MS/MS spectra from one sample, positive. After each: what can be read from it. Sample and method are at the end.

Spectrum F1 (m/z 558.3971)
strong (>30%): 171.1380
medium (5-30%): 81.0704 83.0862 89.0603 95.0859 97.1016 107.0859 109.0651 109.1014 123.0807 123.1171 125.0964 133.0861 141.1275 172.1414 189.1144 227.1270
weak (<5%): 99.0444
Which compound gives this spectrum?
Small ions: 171.1380 C10H19O2+, 141.1275 C9H17O+, 123.1171 C9H15+, 109.1014 C8H13+, 109.0651 C7H9O+, 107.0859 C8H11+, 97.1016 C7H13+, 95.0859 C7H11+, 89.0603 C4H9O2+, 83.0862 C6H11+, 81.0704 C6H9+. Ranked ion formulas (unconfirmed): C30H56NO8+ 0.17; C28H57NNaO8+ 0.08. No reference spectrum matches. Retention time: 4.6 min.

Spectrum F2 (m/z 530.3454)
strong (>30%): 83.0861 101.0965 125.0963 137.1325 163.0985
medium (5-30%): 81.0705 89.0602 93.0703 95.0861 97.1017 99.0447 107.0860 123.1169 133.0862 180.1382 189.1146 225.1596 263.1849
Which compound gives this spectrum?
Small ions: 137.1325 C10H17+, 123.1169 C9H15+, 107.0860 C8H11+, 101.0965 C6H13O+, 99.0447 C5H7O2+, 97.1017 C7H13+, 95.0861 C7H11+, 93.0703 C7H9+, 89.0602 C4H9O2+, 83.0861 C6H11+, 81.0705 C6H9+. No confident formula. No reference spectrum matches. Retention time: 4.7 min.

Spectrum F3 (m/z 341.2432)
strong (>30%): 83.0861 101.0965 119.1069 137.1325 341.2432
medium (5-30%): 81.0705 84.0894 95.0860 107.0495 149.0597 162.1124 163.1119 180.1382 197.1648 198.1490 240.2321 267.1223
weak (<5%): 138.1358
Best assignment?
C18H33N2O4+; most likely C18H32N2O4 as [M+H]+. No structure assigned. This scan alone may not settle the call. Retention time: 4.7 min.
Fragment ions: m/z 341.2432 precursor | m/z 240.2321 C15H30NO+ | m/z 198.1490 C11H20NO2+ | m/z 197.1648 C11H21N2O+ | m/z 180.1382 C11H18NO+ | m/z 163.1119 C11H15O+ | m/z 162.1124 C7H16NO3+ | m/z 149.0597 C9H9O2+ | m/z 137.1325 C10H17+ | m/z 119.1069 C6H15O2+ | m/z 107.0495 C7H7O+ | m/z 101.0965 C6H13O+ | m/z 95.0860 C7H11+ | m/z 83.0861 C6H11+ | m/z 81.0705 C6H9+

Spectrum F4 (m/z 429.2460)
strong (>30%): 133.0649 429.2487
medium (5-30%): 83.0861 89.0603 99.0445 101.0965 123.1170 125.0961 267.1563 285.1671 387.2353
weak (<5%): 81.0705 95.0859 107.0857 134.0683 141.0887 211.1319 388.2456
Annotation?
Tentative composition C22H37O8+. This scan alone may not settle the call. Retention time: 4.6 min.
Candidates for C22H36O8 [M+H]+, with the chance of each: CC1(C)COC(=O)CCCCC(=O)OCC(C)(C)COC(=O)CCCCC(=O)OC1 (18%) | other (82%)
Fragment ions: m/z 429.2487 precursor | m/z 133.0649 C9H9O+ | m/z 123.1170 C9H15+ | m/z 107.0857 C8H11+ | m/z 101.0965 C6H13O+ | m/z 99.0445 C5H7O2+ | m/z 95.0859 C7H11+ | m/z 89.0603 C4H9O2+ | m/z 83.0861 C6H11+ | m/z 81.0705 C6H9+

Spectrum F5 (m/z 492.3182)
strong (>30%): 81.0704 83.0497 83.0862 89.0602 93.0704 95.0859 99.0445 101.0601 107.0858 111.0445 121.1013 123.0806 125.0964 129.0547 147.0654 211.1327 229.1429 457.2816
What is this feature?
C24H46NO9+; most likely C24H42O9 as [M+NH4]+. No structure assigned. This scan alone may not settle the call. Retention time: 4.7 min.
Candidates for C24H42O9 [M+NH4]+, with the chance of each: O=C(O)CCCCC(=O)OCCCCCCOC(=O)CCCCC(=O)OCCCCCCO (in silico) (11%) | other (89%)
Fragment ions: m/z 457.2816 C24H41O8+ (H2O + NH3 lost) | m/z 229.1429 C12H21O4+ | m/z 211.1327 C12H19O3+ | m/z 147.0654 C6H11O4+ | m/z 129.0547 C6H9O3+ | m/z 121.1013 C9H13+ | m/z 111.0445 C6H7O2+ | m/z 107.0858 C8H11+ | m/z 101.0601 C5H9O2+ | m/z 99.0445 C5H7O2+ | m/z 95.0859 C7H11+ | m/z 93.0704 C7H9+ | m/z 89.0602 C4H9O2+ | m/z 83.0862 C6H11+ | m/z 83.0497 C5H7O+ | m/z 81.0704 C6H9+

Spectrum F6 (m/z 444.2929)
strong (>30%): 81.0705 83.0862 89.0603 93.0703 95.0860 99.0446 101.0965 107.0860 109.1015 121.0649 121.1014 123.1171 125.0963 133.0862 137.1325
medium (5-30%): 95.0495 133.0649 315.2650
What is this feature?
C23H42NO7+; most likely C23H41NO7 as [M+H]+. No structure assigned. Retention time: 4.7 min.
Fragment ions: m/z 137.1325 C10H17+ | m/z 133.0649 C9H9O+ | m/z 123.1171 C9H15+ | m/z 121.1014 C9H13+ | m/z 121.0649 C8H9O+ | m/z 109.1015 C8H13+ | m/z 107.0860 C8H11+ | m/z 101.0965 C6H13O+ | m/z 99.0446 C5H7O2+ | m/z 95.0860 C7H11+ | m/z 95.0495 C6H7O+ | m/z 93.0703 C7H9+ | m/z 89.0603 C4H9O2+ | m/z 83.0862 C6H11+ | m/z 81.0705 C6H9+

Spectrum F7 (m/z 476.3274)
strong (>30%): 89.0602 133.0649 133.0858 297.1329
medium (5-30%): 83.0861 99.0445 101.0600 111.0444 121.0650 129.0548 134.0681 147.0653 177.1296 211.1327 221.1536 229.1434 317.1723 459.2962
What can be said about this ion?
Small ions: 129.0548 C6H9O3+, 121.0650 C8H9O+, 111.0444 C6H7O2+, 101.0600 C5H9O2+, 99.0445 C5H7O2+, 89.0602 C4H9O2+, 83.0861 C6H11+. No confident formula. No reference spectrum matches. Retention time: 4.7 min.

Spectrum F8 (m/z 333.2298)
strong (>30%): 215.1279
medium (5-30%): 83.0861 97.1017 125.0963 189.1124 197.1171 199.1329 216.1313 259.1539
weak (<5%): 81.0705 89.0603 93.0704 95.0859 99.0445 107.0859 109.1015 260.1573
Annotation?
Small ions: 97.1017 C7H13+, 83.0861 C6H11+. No confident formula. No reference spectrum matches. Retention time: 4.7 min.

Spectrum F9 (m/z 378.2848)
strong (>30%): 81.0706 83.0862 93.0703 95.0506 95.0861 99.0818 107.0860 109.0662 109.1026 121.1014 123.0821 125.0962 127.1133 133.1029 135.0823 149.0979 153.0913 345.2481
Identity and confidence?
Tentative composition C19H40NO6+. Retention time: 4.7 min.

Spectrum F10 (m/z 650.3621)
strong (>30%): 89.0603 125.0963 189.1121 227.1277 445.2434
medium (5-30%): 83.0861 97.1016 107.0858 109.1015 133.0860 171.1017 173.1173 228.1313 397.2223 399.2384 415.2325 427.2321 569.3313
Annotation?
Small ions: 173.1173 C9H17O3+, 171.1017 C9H15O3+, 109.1015 C8H13+, 107.0858 C8H11+, 97.1016 C7H13+, 89.0603 C4H9O2+, 83.0861 C6H11+. No confident formula. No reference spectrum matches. Retention time: 4.7 min.

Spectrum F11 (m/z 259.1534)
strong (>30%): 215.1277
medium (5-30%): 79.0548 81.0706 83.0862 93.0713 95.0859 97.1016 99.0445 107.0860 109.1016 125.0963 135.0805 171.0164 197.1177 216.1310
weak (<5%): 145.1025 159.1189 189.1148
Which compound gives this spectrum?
Neutral losses: C6H10O5 to 97.1016. Ranked ion formulas (unconfirmed): C13H23O5+ 0.76. The first would be C13H22O5 as [M+H]+. Assuming C13H23O5+: fragment formulas: 215.1277 C11H19O4+, 197.1177 C11H17O3+, 109.1016 C8H13+, 107.0860 C8H11+, 99.0445 C5H7O2+, 97.1016 C7H13+, 95.0859 C7H11+, 83.0862 C6H11+, 81.0706 C6H9+, 79.0548 C6H7+. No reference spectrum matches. Retention time: 4.7 min.

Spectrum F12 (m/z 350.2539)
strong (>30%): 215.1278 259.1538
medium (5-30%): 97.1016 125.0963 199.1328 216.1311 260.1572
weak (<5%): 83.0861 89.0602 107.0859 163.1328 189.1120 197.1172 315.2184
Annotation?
Ion formula C17H36NO6+; adduct and structure open. Some main peaks are unassigned, so the spectrum may be mixed. Retention time: 4.7 min.

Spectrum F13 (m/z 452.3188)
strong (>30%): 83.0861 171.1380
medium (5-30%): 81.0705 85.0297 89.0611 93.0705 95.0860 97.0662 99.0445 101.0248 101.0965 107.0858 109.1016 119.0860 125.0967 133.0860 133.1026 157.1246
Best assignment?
Small ions: 171.1380 C10H19O2+, 119.0860 C9H11+, 109.1016 C8H13+, 107.0858 C8H11+, 101.0965 C6H13O+, 99.0445 C5H7O2+, 95.0860 C7H11+, 93.0705 C7H9+, 83.0861 C6H11+, 81.0705 C6H9+. No confident formula. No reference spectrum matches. Retention time: 4.6 min.

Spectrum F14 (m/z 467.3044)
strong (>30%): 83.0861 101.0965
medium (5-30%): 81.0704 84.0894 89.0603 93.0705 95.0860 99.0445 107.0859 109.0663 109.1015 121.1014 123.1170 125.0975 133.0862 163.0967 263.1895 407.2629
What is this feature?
Small ions: 163.0967 C7H15O4+, 123.1170 C9H15+, 121.1014 C9H13+, 109.1015 C8H13+, 107.0859 C8H11+, 101.0965 C6H13O+, 99.0445 C5H7O2+, 95.0860 C7H11+, 93.0705 C7H9+, 89.0603 C4H9O2+, 83.0861 C6H11+, 81.0704 C6H9+. Ranked ion formulas (unconfirmed): C24H43N4O3S+ 0.08. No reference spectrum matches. Retention time: 4.7 min.

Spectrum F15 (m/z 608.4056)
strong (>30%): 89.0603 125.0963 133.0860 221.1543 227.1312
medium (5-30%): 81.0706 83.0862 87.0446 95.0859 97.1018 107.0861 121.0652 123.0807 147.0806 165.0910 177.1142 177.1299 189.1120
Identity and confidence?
Small ions: 121.0652 C8H9O+, 107.0861 C8H11+, 97.1018 C7H13+, 95.0859 C7H11+, 89.0603 C4H9O2+, 87.0446 C4H7O2+, 83.0862 C6H11+, 81.0706 C6H9+. No confident formula. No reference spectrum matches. Retention time: 4.7 min.

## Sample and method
Listed for the study as a whole: Homo sapiens, environmental samples
Mass spectrometer: Orbitrap (Q-Exactive)
Preparation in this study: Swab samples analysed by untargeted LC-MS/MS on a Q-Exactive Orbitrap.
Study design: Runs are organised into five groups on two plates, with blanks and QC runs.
Material: swab
